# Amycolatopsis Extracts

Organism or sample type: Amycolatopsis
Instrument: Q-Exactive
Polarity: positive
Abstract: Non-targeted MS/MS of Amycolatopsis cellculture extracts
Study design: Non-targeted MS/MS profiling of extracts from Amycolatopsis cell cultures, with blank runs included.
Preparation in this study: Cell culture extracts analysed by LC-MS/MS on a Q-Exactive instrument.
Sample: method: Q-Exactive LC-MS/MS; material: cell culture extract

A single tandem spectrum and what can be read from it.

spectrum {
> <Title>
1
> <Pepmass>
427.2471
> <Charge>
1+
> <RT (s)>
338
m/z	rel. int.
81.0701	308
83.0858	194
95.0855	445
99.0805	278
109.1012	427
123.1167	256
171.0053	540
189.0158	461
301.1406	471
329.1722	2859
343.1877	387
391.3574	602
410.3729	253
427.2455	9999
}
By mass alone: 123.1167 C9H15+, 109.1012 C8H13+, 99.0805 C6H11O+, 95.0855 C7H11+, 83.0858 C6H11+, 81.0701 C6H9+.
